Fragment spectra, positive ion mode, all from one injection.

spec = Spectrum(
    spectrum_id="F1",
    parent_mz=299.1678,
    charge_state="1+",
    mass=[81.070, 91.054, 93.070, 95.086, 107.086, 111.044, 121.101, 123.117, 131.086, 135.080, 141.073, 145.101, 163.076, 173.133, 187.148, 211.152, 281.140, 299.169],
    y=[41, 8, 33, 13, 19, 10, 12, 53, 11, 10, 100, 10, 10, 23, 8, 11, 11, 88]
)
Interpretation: Ranked ion formulas (unconfirmed): C16H27O3S+, score 0.84. Assuming C16H27O3S+: assigned ions: 211.152 C13H23S+, 187.148 C14H19+, 173.133 C13H17+, 163.076 C10H11O2+, 141.073 C8H13S+, 131.086 C10H11+, 123.117 C9H15+, 111.044 C6H7O2+, 107.086 C8H11+, 95.086 C7H11+, 93.070 C7H9+, 91.054 C7H7+, 81.070 C6H9+. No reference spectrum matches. Elutes at 4.0 min.

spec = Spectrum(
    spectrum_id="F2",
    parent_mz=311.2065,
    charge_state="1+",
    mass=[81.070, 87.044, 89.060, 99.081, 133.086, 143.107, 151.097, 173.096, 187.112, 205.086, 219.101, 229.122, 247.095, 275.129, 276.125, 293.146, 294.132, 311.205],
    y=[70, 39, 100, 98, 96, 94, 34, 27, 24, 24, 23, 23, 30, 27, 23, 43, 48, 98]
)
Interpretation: Low-mass fragments fit 151.097 C6H15O4+, 99.081 C6H11O+, 89.060 C4H9O2+, 87.044 C4H7O2+, 81.070 C6H9+. Often a marker: 89.060 (polyethylene glycol unit); isomers are possible. Ranked ion formulas (unconfirmed): C14H31O7+, score 0.34. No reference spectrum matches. Elutes at 4.0 min.

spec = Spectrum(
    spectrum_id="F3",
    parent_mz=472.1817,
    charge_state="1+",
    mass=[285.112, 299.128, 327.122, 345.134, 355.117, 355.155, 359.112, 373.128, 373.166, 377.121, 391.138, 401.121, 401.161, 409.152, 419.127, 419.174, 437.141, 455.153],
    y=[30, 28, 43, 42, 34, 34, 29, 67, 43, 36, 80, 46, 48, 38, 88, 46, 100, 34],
    ann=["", "C18H19O4+", "C19H19O5+", "C19H21O6+", "", "", "C19H19O7+", "C20H21O7+ (CH9NO4 lost)", "", "", "C20H23O8+ (CH7NO3 lost)", "", "", "", "", "", "", ""]
)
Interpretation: C21H30NO11+; most likely C21H26O11 as [M+NH4]+. No structure assigned. Elutes at 4.0 min.

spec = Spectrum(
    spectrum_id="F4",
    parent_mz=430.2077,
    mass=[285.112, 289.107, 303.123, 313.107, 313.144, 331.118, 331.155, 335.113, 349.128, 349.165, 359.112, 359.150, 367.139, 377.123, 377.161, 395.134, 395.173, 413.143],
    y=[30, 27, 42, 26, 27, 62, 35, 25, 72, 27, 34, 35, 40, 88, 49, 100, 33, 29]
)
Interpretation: Likely metal adduct ion. Elutes at 4.1 min.

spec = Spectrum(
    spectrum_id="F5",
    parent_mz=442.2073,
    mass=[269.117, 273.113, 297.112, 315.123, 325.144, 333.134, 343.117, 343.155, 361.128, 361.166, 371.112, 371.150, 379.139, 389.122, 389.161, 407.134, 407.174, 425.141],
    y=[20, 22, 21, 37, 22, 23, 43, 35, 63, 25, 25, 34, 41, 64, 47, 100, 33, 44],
    ann=["", "", "C18H17O4+", "C18H19O5+", "C20H21O4+", "C18H21O6+", "C19H19O6+ (C2H13NO3 lost)", "C20H23O5+ (CH9NO4 lost)", "C19H21O7+ (C2H11NO2 lost)", "C20H25O6+ (CH7NO3 lost)", "", "C21H23O6+ (H9NO3 lost)", "C19H23O8+ (C2H9NO lost)", "", "", "", "", ""]
)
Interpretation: C21H32NO9+; most likely C21H28O9 as [M+NH4]+. No structure assigned. Elutes at 4.1 min.

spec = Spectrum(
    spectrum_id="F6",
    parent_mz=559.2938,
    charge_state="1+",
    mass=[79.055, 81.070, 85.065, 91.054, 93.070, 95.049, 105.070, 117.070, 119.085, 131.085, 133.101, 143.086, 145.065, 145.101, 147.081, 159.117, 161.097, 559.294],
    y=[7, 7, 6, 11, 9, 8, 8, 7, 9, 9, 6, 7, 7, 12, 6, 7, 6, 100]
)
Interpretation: Ranked ion formulas (unconfirmed): C28H47O9S+, score 0.82. Assuming C28H47O9S+: fragment formulas: 161.097 C11H13O+, 159.117 C12H15+, 147.081 C10H11O+, 145.065 C10H9O+, 143.086 C11H11+, 131.085 C10H11+, 119.085 C9H11+, 117.070 C9H9+, 105.070 C8H9+, 95.049 C6H7O+, 93.070 C7H9+, 91.054 C7H7+, 85.065 C5H9O+, 81.070 C6H9+, 79.055 C6H7+. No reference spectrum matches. Elutes at 4.1 min.

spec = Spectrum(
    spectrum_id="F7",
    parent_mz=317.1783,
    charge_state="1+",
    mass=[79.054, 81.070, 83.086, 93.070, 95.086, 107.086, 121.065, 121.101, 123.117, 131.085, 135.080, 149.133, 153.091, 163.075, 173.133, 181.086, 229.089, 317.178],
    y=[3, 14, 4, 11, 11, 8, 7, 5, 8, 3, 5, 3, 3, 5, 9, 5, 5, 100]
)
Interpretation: Ranked ion formulas (unconfirmed): C16H29O4S+, score 0.54. Top candidate: [M+H]+ of C16H28O4S. Assuming C16H29O4S+: main product ions: 229.089 C11H17O3S+, 181.086 C10H13O3+, 173.133 C13H17+, 163.075 C10H11O2+, 153.091 C9H13O2+, 149.133 C11H17+, 131.085 C10H11+, 123.117 C9H15+, 121.065 C8H9O+, 107.086 C8H11+, 95.086 C7H11+, 93.070 C7H9+, 83.086 C6H11+, 81.070 C6H9+, 79.054 C6H7+. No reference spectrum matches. Elutes at 4.2 min.

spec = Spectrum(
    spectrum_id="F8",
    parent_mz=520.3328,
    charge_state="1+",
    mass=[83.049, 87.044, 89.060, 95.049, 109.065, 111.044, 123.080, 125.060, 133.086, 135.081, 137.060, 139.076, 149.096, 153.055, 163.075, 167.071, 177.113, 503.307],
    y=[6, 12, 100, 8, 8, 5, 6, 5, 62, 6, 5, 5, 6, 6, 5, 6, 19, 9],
    ann=["C5H7O+", "C4H7O2+", "C4H9O2+", "C6H7O+", "C7H9O+", "C6H7O2+", "C8H11O+", "C7H9O2+", "", "", "C8H9O2+", "C8H11O2+", "C10H13O+", "C8H9O3+", "C10H11O2+", "C9H11O3+", "C8H17O4+", "C22H47O12+ (NH3 lost)"]
)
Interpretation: Tentative composition C22H50NO12+. Another ion of the same compound would help confirm this. Elutes at 4.2 min.

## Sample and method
Source given for the study: Ocean Environmental Samples
Mass spectrometer: Q Exactive
This injection: method: Q Exactive
Data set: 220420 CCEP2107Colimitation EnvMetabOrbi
Keywords: Ocean
MassIVE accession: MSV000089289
